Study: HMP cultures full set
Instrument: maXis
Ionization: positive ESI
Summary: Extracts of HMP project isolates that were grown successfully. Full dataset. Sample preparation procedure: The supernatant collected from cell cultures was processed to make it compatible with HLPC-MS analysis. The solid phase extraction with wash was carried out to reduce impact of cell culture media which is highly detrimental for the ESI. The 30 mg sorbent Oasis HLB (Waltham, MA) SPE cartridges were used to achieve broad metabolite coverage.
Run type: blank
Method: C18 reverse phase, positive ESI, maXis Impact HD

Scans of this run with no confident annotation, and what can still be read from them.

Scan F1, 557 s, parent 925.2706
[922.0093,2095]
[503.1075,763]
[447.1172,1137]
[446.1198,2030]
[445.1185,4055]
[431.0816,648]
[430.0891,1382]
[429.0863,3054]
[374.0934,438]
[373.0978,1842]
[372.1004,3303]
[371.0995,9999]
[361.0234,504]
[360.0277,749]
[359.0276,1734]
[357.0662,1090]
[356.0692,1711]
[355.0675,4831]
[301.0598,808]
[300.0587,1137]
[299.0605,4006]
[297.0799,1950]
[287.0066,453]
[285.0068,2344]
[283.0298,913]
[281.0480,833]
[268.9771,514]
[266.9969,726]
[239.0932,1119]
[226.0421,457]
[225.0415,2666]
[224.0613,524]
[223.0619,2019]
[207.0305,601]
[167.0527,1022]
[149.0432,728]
Reads as siloxane background ion.

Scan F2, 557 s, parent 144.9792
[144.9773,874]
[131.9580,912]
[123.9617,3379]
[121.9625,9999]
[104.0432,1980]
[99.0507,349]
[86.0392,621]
Reads as inorganic or metal-containing ion. This scan alone may not settle the call.

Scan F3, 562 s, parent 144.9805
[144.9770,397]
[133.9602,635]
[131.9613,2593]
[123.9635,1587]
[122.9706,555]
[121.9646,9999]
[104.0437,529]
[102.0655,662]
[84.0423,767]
Reads as inorganic or metal-containing ion.

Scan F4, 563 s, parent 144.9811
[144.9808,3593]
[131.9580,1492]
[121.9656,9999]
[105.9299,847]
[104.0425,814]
Tentative composition C2H7ClO3P+. This scan alone may not settle the call. Some main peaks are unassigned, so the spectrum may be mixed.

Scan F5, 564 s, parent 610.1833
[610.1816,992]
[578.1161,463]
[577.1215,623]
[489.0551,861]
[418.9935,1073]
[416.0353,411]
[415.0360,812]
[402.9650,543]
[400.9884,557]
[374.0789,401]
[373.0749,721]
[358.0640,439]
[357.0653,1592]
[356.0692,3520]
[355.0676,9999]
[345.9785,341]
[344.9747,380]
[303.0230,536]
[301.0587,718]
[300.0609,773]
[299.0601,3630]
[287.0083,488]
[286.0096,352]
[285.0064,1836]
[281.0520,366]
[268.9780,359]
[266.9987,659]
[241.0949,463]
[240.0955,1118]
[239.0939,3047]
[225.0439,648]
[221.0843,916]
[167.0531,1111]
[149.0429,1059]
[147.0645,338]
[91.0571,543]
Reads as siloxane background ion.

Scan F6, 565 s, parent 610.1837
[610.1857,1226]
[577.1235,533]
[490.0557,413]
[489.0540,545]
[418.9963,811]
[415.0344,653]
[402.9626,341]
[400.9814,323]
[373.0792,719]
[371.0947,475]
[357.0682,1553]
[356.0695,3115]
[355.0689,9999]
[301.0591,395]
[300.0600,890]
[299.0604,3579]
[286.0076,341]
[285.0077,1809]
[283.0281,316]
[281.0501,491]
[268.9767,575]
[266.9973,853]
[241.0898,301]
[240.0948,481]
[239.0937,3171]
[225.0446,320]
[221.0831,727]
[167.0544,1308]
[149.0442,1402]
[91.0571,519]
Reads as siloxane background ion.

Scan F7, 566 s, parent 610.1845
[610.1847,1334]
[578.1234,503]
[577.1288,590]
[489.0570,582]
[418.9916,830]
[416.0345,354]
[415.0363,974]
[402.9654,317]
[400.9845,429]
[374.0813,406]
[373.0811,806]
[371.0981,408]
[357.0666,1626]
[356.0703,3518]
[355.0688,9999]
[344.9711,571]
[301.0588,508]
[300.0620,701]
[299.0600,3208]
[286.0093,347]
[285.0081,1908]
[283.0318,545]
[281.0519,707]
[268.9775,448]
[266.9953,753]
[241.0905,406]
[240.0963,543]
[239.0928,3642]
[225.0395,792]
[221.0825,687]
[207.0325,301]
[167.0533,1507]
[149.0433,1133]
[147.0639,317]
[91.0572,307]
Reads as siloxane background ion.

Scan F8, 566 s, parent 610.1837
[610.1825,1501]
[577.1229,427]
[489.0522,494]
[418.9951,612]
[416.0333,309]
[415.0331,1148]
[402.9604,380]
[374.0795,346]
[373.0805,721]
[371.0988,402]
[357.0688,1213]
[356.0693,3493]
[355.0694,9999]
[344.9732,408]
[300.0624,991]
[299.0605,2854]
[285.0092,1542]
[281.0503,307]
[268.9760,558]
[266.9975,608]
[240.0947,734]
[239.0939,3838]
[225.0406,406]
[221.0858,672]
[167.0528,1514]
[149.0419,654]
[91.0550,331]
Reads as siloxane background ion.

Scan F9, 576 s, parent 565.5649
[565.5648,6513] C36H73N2O2+ precursor
[563.0009,366]
[562.5589,405]
[562.5350,366]
[560.7799,366]
[397.0432,424]
[327.3347,3332] C20H43N2O+
[327.2801,385]
[312.3159,482]
[311.3119,1638]
[310.3098,9999] C20H40NO+
[309.3282,2389]
[299.3046,3698] C18H39N2O+
[286.0033,462]
[284.2823,674]
[283.2854,2773]
[282.2777,5952] C18H36NO+
[281.2960,2737] C18H37N2+
[220.0648,424]
[193.0141,482]
[153.9865,501]
[124.0855,405]
[81.0738,539]
[M+H]+ of C36H72N2O2; probably N-[2-(hexadecanoylamino)ethyl]octadecanamide, CCCCCCCCCCCCCCCCCC(=O)NCCNC(=O)CCCCCCCCCCCCCCC or a near isomer.
Possible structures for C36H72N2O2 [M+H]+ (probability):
N-[2-(hexadecanoylamino)ethyl]octadecanamide, CCCCCCCCCCCCCCCCCC(=O)NCCNC(=O)CCCCCCCCCCCCCCC: 72%
something else: 28%

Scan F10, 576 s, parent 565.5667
[565.5647,8183] C36H73N2O2+ precursor
[562.3966,606]
[398.9733,429]
[328.3393,1161]
[327.3359,2651] C20H43N2O+
[312.3168,606]
[311.3215,1111]
[310.3098,9999] C20H40NO+
[309.3187,783]
[300.3093,505]
[299.3043,2778] C18H39N2O+
[286.9180,480]
[283.2761,2197]
[282.7430,657]
[282.2788,8637] C18H36NO+
[281.2907,2450]
[257.9340,353]
[229.0023,505]
[198.0104,581]
[197.0040,581]
[121.0822,555]
[80.9466,530]
[M+H]+ of C36H72N2O2; probably N-[2-(hexadecanoylamino)ethyl]octadecanamide, CCCCCCCCCCCCCCCCCC(=O)NCCNC(=O)CCCCCCCCCCCCCCC or a near isomer. Likely class: Fatty Acyls. This scan alone may not settle the call.
Possible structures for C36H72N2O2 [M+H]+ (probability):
N-[2-(hexadecanoylamino)ethyl]octadecanamide, CCCCCCCCCCCCCCCCCC(=O)NCCNC(=O)CCCCCCCCCCCCCCC: 73%
something else: 27%

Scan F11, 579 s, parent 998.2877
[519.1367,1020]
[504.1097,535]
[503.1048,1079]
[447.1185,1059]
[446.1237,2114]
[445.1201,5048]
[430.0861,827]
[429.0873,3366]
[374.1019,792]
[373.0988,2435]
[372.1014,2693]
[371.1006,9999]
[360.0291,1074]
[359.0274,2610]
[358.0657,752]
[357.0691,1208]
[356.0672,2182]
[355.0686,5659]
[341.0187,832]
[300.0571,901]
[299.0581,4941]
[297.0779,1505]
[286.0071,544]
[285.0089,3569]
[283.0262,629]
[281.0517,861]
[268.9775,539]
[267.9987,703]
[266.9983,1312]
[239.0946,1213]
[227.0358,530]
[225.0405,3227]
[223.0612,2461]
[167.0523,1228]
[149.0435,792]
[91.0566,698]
Reads as siloxane background ion.

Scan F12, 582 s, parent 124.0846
[124.0840,9999] C4H11N3Na+ precursor
[122.0789,300]
[83.0595,350] C4H7N2+ (loss of H4NNa)
Tentative composition C4H11N3Na+. This scan alone may not settle the call.

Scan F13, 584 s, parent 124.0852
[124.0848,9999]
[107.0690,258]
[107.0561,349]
Tentative composition C4H11N3Na+. This scan alone may not settle the call.

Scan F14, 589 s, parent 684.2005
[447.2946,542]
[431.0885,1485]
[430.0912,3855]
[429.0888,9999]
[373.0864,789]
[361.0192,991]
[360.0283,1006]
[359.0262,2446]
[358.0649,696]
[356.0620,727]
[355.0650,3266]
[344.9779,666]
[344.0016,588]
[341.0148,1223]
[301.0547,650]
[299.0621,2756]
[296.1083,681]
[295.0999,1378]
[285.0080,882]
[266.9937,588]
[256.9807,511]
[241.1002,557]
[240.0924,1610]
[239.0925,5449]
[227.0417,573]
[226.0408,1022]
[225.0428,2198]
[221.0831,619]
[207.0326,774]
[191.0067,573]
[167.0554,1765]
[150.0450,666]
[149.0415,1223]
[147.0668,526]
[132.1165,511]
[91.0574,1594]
Reads as siloxane background ion. This scan alone may not settle the call.

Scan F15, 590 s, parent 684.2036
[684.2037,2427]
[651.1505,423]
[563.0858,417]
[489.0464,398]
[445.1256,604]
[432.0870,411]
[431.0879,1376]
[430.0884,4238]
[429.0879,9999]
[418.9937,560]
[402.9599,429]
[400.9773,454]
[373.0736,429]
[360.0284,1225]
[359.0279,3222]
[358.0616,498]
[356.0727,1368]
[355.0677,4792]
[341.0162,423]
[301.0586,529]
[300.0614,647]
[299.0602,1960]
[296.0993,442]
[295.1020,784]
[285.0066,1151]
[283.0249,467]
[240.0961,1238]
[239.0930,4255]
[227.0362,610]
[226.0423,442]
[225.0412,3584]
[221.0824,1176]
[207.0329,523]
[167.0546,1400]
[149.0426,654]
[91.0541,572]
Reads as siloxane background ion. This scan alone may not settle the call.

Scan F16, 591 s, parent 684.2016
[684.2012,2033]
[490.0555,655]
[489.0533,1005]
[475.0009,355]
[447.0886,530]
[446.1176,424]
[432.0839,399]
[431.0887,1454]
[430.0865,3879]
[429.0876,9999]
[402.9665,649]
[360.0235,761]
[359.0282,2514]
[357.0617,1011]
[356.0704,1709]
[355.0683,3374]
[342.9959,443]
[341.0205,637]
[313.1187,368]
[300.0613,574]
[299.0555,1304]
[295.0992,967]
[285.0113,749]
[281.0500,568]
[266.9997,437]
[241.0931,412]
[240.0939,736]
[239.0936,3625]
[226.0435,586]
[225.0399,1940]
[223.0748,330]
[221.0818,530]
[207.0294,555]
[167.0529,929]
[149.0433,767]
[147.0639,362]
Reads as siloxane background ion. This scan alone may not settle the call.
